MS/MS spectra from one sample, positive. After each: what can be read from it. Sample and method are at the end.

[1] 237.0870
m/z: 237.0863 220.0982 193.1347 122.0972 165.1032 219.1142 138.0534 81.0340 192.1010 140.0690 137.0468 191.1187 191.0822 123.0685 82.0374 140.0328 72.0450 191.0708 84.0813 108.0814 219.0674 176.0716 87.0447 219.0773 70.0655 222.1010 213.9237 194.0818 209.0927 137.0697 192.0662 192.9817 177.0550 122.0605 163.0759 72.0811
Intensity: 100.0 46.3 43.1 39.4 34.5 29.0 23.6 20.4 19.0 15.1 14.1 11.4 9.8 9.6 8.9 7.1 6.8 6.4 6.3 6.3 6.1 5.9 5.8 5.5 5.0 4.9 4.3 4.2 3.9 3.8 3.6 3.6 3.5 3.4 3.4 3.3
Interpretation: Mass differences fit H2O to 219.0773, CH2O2 to 191.0822. Small ions: 165.1032 C9H13N2O+, 122.0972 C8H12N+, 122.0605 C7H8NO+, 108.0814 C7H10N+, 87.0447 C4H7O2+, 84.0813 C5H10N+, 81.0340 C5H5O+, 72.0811 C4H10N+, 72.0450 C3H6NO+, 70.0655 C4H8N+. CE 30.

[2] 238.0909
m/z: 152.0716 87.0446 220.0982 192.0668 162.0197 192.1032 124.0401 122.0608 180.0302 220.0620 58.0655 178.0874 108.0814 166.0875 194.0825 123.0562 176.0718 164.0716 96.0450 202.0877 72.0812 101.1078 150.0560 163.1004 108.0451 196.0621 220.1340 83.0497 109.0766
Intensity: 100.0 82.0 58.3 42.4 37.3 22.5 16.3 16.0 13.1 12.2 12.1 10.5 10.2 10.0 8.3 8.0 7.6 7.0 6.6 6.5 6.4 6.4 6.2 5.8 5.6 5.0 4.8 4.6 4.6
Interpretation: Small ions: 166.0875 C9H12NO2+, 152.0716 C8H10NO2+, 124.0401 C6H6NO2+, 122.0608 C7H8NO+, 108.0814 C7H10N+, 108.0451 C6H6NO+, 96.0450 C5H6NO+, 87.0446 C4H7O2+, 72.0812 C4H10N+, 58.0655 C3H8N+. CE 30.

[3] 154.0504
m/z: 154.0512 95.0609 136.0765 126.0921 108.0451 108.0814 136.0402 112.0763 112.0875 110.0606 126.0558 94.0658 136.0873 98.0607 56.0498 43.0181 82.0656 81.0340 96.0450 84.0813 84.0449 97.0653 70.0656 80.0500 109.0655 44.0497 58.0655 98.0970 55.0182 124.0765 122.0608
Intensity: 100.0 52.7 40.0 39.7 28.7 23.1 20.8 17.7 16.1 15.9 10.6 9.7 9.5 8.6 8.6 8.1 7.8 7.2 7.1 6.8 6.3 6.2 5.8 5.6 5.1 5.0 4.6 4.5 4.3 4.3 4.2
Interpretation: Likely formula C7H7NO3 ([M+H]+, ion C7H8NO3+). CE 40.

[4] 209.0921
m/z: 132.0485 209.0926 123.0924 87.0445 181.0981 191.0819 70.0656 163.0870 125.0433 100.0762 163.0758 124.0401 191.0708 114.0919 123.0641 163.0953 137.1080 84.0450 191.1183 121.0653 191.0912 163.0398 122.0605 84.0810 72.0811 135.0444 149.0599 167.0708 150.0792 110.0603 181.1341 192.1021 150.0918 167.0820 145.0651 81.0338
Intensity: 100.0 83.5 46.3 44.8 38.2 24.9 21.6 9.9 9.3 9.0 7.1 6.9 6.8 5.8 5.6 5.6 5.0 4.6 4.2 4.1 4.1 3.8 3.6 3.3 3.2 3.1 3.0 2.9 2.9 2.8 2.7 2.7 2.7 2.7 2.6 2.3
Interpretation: Ion formula C10H13N2O3+; adduct and structure open. Estimated probability 0.91. CE 30.
Peak assignments: m/z 209.0926 C10H13N2O3+ precursor | m/z 191.0819 C10H11N2O2+ loss of H2O | m/z 181.0981 C9H13N2O2+ loss of CO | m/z 163.0870 C9H11N2O+ loss of CH2O2 | m/z 137.1080 C8H13N2+ loss of C2O3 | m/z 124.0401 C6H6NO2+ loss of C4H7NO | m/z 123.0924 C7H11N2+ loss of C3H2O3 | m/z 121.0653 C8H9O+ loss of C2H4N2O2 | m/z 100.0762 C5H10NO+ | m/z 87.0445 C4H7O2+ | m/z 84.0450 C4H6NO+ | m/z 70.0656 C4H8N+

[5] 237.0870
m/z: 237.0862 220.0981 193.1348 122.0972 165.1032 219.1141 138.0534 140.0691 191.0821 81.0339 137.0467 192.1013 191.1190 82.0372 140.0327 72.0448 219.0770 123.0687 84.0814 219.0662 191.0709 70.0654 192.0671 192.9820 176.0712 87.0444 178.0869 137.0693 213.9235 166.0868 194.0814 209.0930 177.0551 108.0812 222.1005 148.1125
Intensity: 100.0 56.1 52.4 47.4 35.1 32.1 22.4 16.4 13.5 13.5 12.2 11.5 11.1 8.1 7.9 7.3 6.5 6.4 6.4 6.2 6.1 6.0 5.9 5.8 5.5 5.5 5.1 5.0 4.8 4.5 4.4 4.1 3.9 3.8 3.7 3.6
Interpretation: Mass differences fit H2O to 219.0770, CH3NO to 192.0671, CH2O2 to 191.0821. Small ions: 165.1032 C9H13N2O+, 122.0972 C8H12N+, 108.0812 C7H10N+, 87.0444 C4H7O2+, 84.0814 C5H10N+, 81.0339 C5H5O+, 72.0448 C3H6NO+, 70.0654 C4H8N+. CE 30.

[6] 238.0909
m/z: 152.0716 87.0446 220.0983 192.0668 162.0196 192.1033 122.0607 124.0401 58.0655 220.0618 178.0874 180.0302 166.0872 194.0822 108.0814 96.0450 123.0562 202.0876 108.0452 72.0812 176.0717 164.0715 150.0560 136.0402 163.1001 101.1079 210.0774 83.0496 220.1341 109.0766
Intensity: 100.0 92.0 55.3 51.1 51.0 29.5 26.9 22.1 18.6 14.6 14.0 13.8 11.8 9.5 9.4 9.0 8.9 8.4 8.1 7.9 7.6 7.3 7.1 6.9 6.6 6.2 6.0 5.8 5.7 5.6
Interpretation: Small ions: 166.0872 C9H12NO2+, 152.0716 C8H10NO2+, 124.0401 C6H6NO2+, 122.0607 C7H8NO+, 108.0814 C7H10N+, 108.0452 C6H6NO+, 96.0450 C5H6NO+, 87.0446 C4H7O2+, 83.0496 C5H7O+, 72.0812 C4H10N+, 58.0655 C3H8N+. CE 30.

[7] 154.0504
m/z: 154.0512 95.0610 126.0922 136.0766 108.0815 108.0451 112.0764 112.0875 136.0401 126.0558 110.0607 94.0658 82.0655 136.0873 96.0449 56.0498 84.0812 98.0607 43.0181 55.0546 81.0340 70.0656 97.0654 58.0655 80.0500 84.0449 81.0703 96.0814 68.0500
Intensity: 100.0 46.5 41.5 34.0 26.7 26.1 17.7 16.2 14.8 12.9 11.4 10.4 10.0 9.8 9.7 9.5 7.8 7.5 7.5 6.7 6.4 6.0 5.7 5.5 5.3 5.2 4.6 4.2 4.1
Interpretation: Likely formula C7H7NO3 ([M+H]+, ion C7H8NO3+). CE 40.

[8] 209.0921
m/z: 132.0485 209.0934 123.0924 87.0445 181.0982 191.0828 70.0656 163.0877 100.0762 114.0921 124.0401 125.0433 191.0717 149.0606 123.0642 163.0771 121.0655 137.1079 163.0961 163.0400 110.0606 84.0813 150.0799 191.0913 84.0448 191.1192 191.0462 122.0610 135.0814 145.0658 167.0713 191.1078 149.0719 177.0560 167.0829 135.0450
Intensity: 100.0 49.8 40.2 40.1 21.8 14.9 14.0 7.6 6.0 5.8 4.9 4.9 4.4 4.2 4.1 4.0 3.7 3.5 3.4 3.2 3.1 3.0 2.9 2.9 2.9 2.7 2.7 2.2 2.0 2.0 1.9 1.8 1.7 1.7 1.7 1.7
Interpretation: Ion formula C10H13N2O3+; adduct and structure open. Estimated probability 0.91. CE 30.
Peak assignments: m/z 209.0934 C10H13N2O3+ precursor | m/z 191.0828 C10H11N2O2+ loss of H2O | m/z 181.0982 C9H13N2O2+ loss of CO | m/z 163.0877 C9H11N2O+ loss of CH2O2 | m/z 149.0606 C9H9O2+ loss of CH4N2O | m/z 124.0401 C6H6NO2+ loss of C4H7NO | m/z 123.0924 C7H11N2+ loss of C3H2O3 | m/z 100.0762 C5H10NO+ | m/z 87.0445 C4H7O2+ | m/z 70.0656 C4H8N+

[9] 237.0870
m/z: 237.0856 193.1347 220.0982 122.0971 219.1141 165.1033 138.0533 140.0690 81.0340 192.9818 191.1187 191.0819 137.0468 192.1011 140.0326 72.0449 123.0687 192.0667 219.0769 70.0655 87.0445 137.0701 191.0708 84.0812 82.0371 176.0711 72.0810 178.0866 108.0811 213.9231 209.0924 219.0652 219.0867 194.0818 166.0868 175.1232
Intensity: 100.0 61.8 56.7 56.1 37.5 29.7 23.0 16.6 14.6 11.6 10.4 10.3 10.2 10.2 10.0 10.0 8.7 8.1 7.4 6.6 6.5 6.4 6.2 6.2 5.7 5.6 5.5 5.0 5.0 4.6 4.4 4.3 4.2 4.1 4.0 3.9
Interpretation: Mass differences fit H2O to 219.0769, CH3NO to 192.0667, CH2O2 to 191.0819. Small ions: 165.1033 C9H13N2O+, 122.0971 C8H12N+, 108.0811 C7H10N+, 87.0445 C4H7O2+, 84.0812 C5H10N+, 81.0340 C5H5O+, 72.0810 C4H10N+, 72.0449 C3H6NO+, 70.0655 C4H8N+. CE 30.

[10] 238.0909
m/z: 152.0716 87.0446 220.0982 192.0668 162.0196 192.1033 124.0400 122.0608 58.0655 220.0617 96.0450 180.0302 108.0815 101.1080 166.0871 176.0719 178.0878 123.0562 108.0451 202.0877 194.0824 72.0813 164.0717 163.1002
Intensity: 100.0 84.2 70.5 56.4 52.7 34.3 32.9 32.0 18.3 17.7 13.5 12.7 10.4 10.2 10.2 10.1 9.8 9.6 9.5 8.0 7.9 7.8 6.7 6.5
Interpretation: Small ions: 152.0716 C8H10NO2+, 124.0400 C6H6NO2+, 122.0608 C7H8NO+, 108.0815 C7H10N+, 108.0451 C6H6NO+, 96.0450 C5H6NO+, 87.0446 C4H7O2+, 72.0813 C4H10N+, 58.0655 C3H8N+. CE 30.

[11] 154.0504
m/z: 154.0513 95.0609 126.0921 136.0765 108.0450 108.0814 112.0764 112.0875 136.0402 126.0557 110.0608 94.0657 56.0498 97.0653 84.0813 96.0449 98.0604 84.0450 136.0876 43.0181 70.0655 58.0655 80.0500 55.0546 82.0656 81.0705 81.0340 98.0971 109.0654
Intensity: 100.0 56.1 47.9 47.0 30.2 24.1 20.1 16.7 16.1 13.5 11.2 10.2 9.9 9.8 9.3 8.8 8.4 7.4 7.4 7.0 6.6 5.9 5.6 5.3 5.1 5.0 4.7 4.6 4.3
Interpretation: Likely formula C7H7NO3 ([M+H]+, ion C7H8NO3+). CE 40.

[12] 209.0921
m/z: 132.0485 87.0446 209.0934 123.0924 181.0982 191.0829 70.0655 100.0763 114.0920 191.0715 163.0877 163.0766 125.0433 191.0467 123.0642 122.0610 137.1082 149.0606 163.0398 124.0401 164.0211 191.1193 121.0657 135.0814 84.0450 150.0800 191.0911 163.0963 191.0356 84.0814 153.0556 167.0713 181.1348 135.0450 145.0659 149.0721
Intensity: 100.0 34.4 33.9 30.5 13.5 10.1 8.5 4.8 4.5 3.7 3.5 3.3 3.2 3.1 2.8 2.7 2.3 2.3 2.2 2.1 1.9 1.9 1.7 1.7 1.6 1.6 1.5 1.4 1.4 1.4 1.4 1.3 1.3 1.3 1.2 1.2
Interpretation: Ion formula probably C10H13N2O3+. CE 30.

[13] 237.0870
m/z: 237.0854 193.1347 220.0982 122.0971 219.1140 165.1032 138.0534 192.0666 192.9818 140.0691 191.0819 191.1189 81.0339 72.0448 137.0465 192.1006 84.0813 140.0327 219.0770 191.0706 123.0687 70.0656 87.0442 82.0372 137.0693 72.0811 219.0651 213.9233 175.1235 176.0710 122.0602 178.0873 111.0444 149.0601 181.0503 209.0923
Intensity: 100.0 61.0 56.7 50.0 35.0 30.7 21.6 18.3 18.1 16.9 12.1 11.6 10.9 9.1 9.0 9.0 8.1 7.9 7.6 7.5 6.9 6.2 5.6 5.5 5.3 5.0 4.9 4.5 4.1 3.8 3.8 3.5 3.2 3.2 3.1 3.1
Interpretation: Mass differences fit H2O to 219.0770, CH3NO to 192.0666, CH2O2 to 191.0819. Small ions: 165.1032 C9H13N2O+, 122.0971 C8H12N+, 111.0444 C6H7O2+, 87.0442 C4H7O2+, 84.0813 C5H10N+, 81.0339 C5H5O+, 72.0811 C4H10N+, 72.0448 C3H6NO+, 70.0656 C4H8N+. CE 30.

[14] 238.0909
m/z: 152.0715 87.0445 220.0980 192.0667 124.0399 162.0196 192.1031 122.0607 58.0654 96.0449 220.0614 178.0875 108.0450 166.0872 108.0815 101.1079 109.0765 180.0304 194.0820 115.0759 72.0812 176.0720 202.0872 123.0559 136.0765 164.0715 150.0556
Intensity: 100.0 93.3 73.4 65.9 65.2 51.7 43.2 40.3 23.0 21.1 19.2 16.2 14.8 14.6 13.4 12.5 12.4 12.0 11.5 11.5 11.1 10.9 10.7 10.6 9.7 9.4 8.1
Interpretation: Small ions: 166.0872 C9H12NO2+, 152.0715 C8H10NO2+, 150.0556 C8H8NO2+, 136.0765 C8H10NO+, 124.0399 C6H6NO2+, 122.0607 C7H8NO+, 108.0815 C7H10N+, 108.0450 C6H6NO+, 96.0449 C5H6NO+, 87.0445 C4H7O2+, 72.0812 C4H10N+, 58.0654 C3H8N+. CE 30.

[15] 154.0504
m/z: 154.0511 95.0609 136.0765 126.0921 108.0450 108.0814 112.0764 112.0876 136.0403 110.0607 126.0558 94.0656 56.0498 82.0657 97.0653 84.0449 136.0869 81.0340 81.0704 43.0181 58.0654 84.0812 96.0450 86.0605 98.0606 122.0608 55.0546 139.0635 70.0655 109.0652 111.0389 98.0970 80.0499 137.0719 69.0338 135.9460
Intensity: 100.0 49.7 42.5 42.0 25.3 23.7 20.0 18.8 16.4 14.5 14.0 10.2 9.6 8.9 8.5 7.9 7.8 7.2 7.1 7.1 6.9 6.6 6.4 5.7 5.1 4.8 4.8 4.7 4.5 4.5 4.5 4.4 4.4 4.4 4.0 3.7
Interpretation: Likely formula C7H7NO3 ([M+H]+, ion C7H8NO3+). CE 40.

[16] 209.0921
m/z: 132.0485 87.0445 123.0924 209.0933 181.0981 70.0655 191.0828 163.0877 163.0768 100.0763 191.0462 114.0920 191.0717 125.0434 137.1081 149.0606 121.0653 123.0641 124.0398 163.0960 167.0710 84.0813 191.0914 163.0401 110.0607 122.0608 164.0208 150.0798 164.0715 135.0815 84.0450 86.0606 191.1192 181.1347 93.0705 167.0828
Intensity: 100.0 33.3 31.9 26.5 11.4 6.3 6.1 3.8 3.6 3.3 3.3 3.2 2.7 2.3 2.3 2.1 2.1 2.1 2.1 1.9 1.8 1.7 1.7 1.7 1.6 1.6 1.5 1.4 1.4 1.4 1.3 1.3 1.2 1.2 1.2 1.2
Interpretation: Ion formula probably C10H13N2O3+. This scan alone may not settle the call. CE 30.

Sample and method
Acquired on: Thermo Orbitrap Exploris 480
Sample: material: feces; clinical group: healthy control; extract: 50% methanol, C18 solid phase extraction; chromatography: Reversed phase; CORTECS UPLC T3 (50 x 2.1mm, 1.6um); sample source: Fecal sample; condition: Control
Data set: Fast Targeted Metabolomics for Analyzing Metabolic Diversity of Bacterial Indole Derivatives - fecal samples
